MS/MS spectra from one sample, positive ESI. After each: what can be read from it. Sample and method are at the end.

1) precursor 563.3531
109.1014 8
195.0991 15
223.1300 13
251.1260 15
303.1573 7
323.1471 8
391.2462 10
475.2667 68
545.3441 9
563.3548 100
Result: Fragments with one fitting formula: 109.1014 C8H13+. Eluted at 6.8 min.

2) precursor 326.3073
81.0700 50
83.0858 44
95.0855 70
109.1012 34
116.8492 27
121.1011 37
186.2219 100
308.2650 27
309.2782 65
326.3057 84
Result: Fragments with one fitting formula: 121.1011 C9H13+, 109.1012 C8H13+, 95.0855 C7H11+, 83.0858 C6H11+, 81.0700 C6H9+. Eluted at 6.9 min.

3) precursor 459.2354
93.0700 5 C7H9+
95.0853 14 C7H11+
97.0644 5 C6H9O+
107.0855 8 C8H11+
109.1014 8 C8H13+
135.1172 6 C10H15+
149.1328 6 C11H17+
227.2006 100 C14H27O2+
233.0420 79 C10H10NaO5+
459.2364 98 precursor
Result: Best ion formula, uncertain: C24H36NaO7+. Eluted at 6.9 min.
Structure candidates for C24H36O7 [M+Na]+, most likely first: CCCCCCCCCCCC(=O)OCCOC(=O)c1ccccc1C(=O)OCCO (in silico) 0.12; none of these 0.88

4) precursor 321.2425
81.0700 18 C6H9+
93.0699 16 C7H9+
95.0490 56 C6H7O+
95.0856 21 C7H11+
151.1118 100 C10H15O+ (C10H18O2 lost)
163.1115 25 C11H15O+ (C9H18O2 lost)
165.1274 32 C11H17O+ (C9H16O2 lost)
177.1274 19 C12H17O+ (C8H16O2 lost)
275.1989 33
321.2426 45 precursor
Result: Ion C20H33O3+, likely [M+H]+ of C20H32O3; structure open. Eluted at 7.9 min.

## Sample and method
Organism listed for the study: Homo sapiens
Mass spectrometer: Q Exactive
Extract: ethanol
Material: surface swab
Setting: house
Study: Homechem LCMS data
Tags: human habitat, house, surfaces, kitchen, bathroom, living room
